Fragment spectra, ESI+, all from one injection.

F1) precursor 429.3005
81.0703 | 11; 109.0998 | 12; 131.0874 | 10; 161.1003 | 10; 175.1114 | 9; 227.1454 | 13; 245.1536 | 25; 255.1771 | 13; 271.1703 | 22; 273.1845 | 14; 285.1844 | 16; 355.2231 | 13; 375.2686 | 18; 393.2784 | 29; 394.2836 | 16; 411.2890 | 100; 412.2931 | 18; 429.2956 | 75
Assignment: Ranked ion formulas (unconfirmed): C27H41O4+ (score 0.96, explains 53%). Under C27H41O4+: main product ions: 411.2890 C27H39O3+, 393.2784 C27H37O2+, 375.2686 C27H35O+, 285.1844 C19H25O2+, 273.1845 C18H25O2+, 271.1703 C18H23O2+, 245.1536 C16H21O2+, 175.1114 C12H15O+, 81.0703 C6H9+. Mass differences fit H2O to 411.2890, 2 H2O to 393.2784, 3 H2O to 375.2686. RT = 4.5 min

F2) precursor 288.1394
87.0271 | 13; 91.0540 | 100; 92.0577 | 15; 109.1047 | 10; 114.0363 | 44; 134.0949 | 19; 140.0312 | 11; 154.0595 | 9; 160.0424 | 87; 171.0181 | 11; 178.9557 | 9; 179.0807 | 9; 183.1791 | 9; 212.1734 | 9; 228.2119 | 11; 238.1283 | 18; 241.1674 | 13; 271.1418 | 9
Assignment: Fragments with one fitting formula: 91.0540 C7H7+. Often a marker: 91.0540 (benzyl or tropylium); isomers are possible. RT = 4.4 min

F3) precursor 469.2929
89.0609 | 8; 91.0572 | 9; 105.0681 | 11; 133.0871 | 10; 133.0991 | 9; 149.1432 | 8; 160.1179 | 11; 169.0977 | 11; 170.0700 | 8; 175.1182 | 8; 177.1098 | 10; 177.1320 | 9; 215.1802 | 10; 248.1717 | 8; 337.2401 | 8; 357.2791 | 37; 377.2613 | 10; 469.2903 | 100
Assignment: Composition C27H42NaO5+; not identified further. This ion alone may not settle the call. RT = 4.5 min

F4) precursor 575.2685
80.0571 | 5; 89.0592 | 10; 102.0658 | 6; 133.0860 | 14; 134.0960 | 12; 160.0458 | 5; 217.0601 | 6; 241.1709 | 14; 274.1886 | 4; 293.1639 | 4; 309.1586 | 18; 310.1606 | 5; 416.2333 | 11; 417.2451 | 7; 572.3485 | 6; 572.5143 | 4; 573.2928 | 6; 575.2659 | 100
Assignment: Fragments with one fitting formula: 134.0960 C9H12N+, 133.0860 C6H13O3+, 102.0658 C3H8N3O+, 89.0592 C4H9O2+. Often a marker: 133.0860 (polyethylene glycol unit), 89.0592 (polyethylene glycol unit); isomers are possible. RT = 4.4 min

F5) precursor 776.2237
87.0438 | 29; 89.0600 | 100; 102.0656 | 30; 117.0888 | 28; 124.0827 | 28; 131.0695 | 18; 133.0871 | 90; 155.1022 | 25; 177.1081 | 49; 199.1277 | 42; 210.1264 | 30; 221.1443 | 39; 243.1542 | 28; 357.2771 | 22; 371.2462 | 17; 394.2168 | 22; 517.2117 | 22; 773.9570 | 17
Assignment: Fragments with one fitting formula: 102.0656 C3H8N3O+, 89.0600 C4H9O2+, 87.0438 C4H7O2+. Often a marker: 89.0600 (polyethylene glycol unit); isomers are possible. RT = 4.5 min

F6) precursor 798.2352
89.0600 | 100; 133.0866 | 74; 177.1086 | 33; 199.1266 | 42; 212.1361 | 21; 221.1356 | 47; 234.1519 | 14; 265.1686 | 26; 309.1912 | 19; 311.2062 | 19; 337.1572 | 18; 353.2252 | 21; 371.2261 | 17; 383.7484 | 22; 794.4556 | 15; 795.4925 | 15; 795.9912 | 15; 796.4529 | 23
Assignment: Fragments with one fitting formula: 89.0600 C4H9O2+. Often a marker: 89.0600 (polyethylene glycol unit); isomers are possible. RT = 4.5 min

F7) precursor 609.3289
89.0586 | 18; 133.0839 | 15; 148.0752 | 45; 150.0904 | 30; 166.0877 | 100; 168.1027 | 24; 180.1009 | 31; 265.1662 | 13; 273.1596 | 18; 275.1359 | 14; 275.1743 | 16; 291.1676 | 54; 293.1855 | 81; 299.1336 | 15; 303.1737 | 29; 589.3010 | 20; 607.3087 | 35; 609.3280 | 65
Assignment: Likely formula C33H44N4O7 ([M+H]+, ion C33H45N4O7+). Confidence 0.80. RT = 4.4 min.
Assigned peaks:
- 148.0752: C9H10NO+
- 150.0904: C9H12NO+
- 168.1027: C9H14NO2+
- 265.1662: C13H21N4O2+
- 273.1596: C16H21N2O2+
- 275.1743: C16H23N2O2+
- 293.1855: C16H25N2O3+
- 299.1336: C12H19N4O5+
- 303.1737: C22H23O+
- 609.3280: C33H45N4O7+ (precursor)

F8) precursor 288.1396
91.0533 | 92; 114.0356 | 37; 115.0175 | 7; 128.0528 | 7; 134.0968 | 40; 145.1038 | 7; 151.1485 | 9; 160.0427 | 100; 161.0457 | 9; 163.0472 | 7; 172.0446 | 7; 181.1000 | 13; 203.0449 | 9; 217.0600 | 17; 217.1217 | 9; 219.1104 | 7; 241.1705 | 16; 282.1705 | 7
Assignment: Fragments with one fitting formula: 151.1485 C11H19+, 134.0968 C9H12N+. RT = 4.6 min

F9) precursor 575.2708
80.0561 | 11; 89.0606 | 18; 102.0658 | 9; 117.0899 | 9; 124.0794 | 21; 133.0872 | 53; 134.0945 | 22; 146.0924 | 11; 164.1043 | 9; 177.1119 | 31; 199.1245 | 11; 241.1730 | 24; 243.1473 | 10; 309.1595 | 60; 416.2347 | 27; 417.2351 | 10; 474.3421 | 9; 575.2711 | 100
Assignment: Fragments with one fitting formula: 146.0924 C5H12N3O2+, 102.0658 C3H8N3O+. RT = 4.4 min

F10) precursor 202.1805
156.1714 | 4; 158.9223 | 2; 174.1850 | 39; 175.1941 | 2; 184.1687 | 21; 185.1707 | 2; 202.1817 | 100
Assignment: Ranked ion formulas (unconfirmed): C11H24NO2+ (score 0.84, explains 32%). If right, neutral C11H23NO2, [M+H]+. Under C11H24NO2+: assigned ions: 184.1687 C11H22NO+, 174.1850 C10H24NO+. Mass differences fit H2O to 184.1687, CO to 174.1850. RT = 4.5 min

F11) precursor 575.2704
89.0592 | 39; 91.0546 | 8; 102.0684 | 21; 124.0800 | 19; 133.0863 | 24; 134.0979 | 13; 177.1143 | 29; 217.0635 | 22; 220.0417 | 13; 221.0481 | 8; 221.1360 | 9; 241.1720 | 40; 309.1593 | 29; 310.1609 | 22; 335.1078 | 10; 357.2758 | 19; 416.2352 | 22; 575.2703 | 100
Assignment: Fragments with one fitting formula: 133.0863 C6H13O3+, 91.0546 C7H7+, 89.0592 C4H9O2+. Often a marker: 133.0863 (polyethylene glycol unit), 91.0546 (benzyl or tropylium), 89.0592 (polyethylene glycol unit); isomers are possible. RT = 4.6 min

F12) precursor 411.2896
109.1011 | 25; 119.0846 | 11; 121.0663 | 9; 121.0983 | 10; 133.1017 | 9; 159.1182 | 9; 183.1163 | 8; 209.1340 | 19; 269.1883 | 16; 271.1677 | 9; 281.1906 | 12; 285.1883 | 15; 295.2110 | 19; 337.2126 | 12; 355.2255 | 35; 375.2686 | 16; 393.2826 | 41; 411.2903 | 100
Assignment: Likely formula C27H38O3 ([M+H]+, ion C27H39O3+). RT = 4.5 min

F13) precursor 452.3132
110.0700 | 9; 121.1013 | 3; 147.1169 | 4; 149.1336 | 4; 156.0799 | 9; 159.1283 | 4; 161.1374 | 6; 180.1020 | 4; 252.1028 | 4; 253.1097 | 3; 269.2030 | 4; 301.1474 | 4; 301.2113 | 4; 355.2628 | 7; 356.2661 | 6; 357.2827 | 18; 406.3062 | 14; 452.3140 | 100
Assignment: Ion formula probably C24H42N3O5+. A better scan would help confirm this. RT = 4.4 min

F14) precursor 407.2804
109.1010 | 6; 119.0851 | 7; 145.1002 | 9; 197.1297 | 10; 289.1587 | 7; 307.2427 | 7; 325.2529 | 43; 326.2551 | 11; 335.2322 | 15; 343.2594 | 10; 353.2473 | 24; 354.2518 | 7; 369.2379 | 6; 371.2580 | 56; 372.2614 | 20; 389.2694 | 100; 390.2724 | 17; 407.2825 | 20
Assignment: Likely 3-alpha-7-beta-12-keto, CC(CCC(=O)O)C1CCC2C3C(O)CC4CC(O)CCC4(C)C3CC(=O)C12C or a close isomer (C24H38O5, [M+H]+). Confidence 0.76. RT = 4.5 min.
Structure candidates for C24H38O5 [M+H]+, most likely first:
- 3-alpha-7-beta-12-keto, CC(CCC(=O)O)C1CCC2C3C(O)CC4CC(O)CCC4(C)C3CC(=O)C12C (24%)
- CC(CCC(=O)O)C1CCC2C3C(=O)CC4CC(O)CCC4(C)C3C(O)CC12C (9%)
- 3alpha,12beta-Dihydroxy-11-oxo-5beta-cholan-24-oic Acid, CC(CCC(=O)O)C1CCC2C3CCC4CC(O)CCC4(C)C3C(=O)C(O)C12C (8%)
- CC(CCC(=O)O)C1CC(=O)C2C3CCC4CC(O)CCC4(C)C3CC(O)C12C (3%)
- other (56%)
Assigned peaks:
- 109.1010: C8H13+
- 119.0851: C9H11+
- 145.1002: C11H13+
- 307.2427: C23H31+
- 325.2529: C23H33O+
- 353.2473: C24H33O2+
- 371.2580: C24H35O3+
- 389.2694: C24H37O4+
- 407.2825: C24H39O5+ (precursor)

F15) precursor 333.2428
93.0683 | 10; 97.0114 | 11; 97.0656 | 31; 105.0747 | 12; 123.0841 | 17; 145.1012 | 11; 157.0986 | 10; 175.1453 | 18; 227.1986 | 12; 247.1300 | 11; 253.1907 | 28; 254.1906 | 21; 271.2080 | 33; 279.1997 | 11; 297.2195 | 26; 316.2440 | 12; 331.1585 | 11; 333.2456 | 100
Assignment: Fragments with one fitting formula: 145.1012 C11H13+. RT = 4.6 min

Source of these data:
Sample origin: Homo sapiens
Instrument: maXis
Study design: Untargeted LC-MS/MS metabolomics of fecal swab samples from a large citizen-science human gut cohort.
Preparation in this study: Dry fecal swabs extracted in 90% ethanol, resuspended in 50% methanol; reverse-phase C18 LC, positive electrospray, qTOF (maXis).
Clinical group: unhealthy (not otherwise specified)
Extract: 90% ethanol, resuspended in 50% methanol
Material: feces
Dataset: AmericanGut3K dataset
Repository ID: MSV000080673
